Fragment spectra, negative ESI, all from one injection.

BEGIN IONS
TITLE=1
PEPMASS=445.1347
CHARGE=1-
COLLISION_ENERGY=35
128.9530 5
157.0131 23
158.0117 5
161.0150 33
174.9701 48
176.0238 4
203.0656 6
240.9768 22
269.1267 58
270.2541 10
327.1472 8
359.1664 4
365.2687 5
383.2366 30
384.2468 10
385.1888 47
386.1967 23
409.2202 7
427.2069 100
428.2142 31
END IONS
Ion formula probably C19H25O12-. A better scan would help confirm this. Much of the strong signal is not assigned to this ion. It comes off at 33.7 min.

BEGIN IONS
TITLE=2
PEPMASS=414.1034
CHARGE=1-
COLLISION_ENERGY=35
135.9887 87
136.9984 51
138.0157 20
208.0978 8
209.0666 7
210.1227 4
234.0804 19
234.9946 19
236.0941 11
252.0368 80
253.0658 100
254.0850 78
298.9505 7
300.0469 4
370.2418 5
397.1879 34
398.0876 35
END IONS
The ion is C17H20NO11-. A better scan would help confirm this. It comes off at 33.8 min.

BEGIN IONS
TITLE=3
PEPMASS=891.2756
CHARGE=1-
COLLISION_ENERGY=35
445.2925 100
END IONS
Ion formula probably C38H51O24-. A better scan would help confirm this. It comes off at 33.8 min.

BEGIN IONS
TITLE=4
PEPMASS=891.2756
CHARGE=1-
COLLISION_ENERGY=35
445.2533 100 C33H33O-
446.2723 11
END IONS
Ion formula probably C38H51O24-. A better scan would help confirm this. It comes off at 33.8 min.

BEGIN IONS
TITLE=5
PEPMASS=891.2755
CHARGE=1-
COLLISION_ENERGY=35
385.2664 6
445.2431 100 C22H37O9-
446.3199 24 C31H42O2-•
874.5374 5
END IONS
Ion formula probably C38H51O24-. A better scan would help confirm this. It comes off at 33.9 min.

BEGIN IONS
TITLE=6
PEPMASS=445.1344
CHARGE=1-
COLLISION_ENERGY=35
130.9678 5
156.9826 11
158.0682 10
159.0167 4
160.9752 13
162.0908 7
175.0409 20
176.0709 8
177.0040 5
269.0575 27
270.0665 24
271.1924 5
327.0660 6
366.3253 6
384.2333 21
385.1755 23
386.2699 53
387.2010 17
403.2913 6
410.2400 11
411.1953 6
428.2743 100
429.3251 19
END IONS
The ion is C19H25O12-. A better scan would help confirm this. Much of the strong signal is not assigned to this ion. It comes off at 33.9 min.

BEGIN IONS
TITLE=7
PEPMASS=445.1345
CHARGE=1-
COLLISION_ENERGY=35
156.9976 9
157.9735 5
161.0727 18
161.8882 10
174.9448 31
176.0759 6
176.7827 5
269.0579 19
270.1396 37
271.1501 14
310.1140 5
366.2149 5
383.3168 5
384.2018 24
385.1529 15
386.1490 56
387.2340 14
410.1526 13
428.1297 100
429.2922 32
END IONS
The ion is C19H25O12-. A better scan would help confirm this. Much of the strong signal is not assigned to this ion. It comes off at 33.9 min.

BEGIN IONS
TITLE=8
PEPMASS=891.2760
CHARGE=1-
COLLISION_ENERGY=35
357.2853 5
445.2429 100 C22H37O9-
446.3137 86
447.2888 18 C30H39O3-
518.3647 5
635.2117 6
807.5502 12
END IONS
Ion formula probably C38H51O24-. A better scan would help confirm this. It comes off at 34.0 min.

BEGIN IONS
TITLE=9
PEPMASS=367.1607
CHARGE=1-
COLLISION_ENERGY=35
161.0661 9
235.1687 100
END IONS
The ion is C15H27O10-. A better scan would help confirm this. Much of the strong signal is not assigned to this ion. It comes off at 34.0 min.

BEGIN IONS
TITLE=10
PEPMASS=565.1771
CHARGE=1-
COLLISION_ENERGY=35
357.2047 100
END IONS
The ion is C23H33O16-. A better scan would help confirm this. It comes off at 34.0 min.

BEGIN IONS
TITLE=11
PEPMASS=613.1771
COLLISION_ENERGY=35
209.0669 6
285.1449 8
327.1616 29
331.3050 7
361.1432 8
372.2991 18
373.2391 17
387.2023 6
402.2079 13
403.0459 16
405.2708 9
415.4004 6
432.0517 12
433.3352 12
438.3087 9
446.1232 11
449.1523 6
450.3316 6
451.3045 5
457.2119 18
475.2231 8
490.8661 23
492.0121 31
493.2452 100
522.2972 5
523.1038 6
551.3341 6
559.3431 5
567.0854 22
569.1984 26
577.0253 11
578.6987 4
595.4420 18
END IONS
Ion formula probably C27H33O16-. A better scan would help confirm this. Much of the strong signal is not assigned to this ion. It comes off at 34.1 min.

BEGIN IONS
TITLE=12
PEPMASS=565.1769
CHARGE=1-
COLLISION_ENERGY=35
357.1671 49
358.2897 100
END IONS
The ion is C23H33O16-. A better scan would help confirm this. Much of the strong signal is not assigned to this ion. It comes off at 34.1 min.

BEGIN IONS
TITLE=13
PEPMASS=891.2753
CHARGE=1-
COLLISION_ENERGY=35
445.1953 100 C35H25-
446.3030 65 C27H42O5-•
447.2643 20
468.9794 7 C6H13O24-
609.6088 5
847.4999 7
874.2094 4
END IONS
Ion formula probably C38H51O24-. It comes off at 34.1 min.

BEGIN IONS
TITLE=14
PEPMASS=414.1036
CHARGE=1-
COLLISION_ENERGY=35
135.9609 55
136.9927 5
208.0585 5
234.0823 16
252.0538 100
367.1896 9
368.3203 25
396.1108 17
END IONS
The ion is C17H20NO11-. A better scan would help confirm this. It comes off at 34.2 min.

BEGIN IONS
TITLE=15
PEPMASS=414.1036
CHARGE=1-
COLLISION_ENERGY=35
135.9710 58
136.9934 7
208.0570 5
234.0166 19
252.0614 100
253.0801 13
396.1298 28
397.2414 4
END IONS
The ion is C17H20NO11-. A better scan would help confirm this. It comes off at 34.2 min.

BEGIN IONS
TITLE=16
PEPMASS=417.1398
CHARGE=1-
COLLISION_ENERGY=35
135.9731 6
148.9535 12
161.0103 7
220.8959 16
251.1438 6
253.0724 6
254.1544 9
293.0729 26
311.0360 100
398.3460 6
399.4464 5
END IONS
Ranked ion formulas (unconfirmed): C20H22FN4O3S- (score 0.88, explains 66%). Top candidate: [M-H]- of C20H23FN4O3S. Under C20H22FN4O3S-: assigned ions: 293.0729 C17H10FN2O2-, 254.1544 C17H20NO-, 253.0724 C13H9N4O2-, 251.1438 C18H19O-. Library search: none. It comes off at 34.3 min.

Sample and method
Listed for the study as a whole: Petroselinum crispum, blank sample
Acquired on: LTQ-FT (Thermo Fisher Scientific)
Sample: tissue: root; organism: Petroselinum crispum; cultivar: Paramount; treatment: cultivation shelf grown
Study: LC-MS analysis of parsley
Accession: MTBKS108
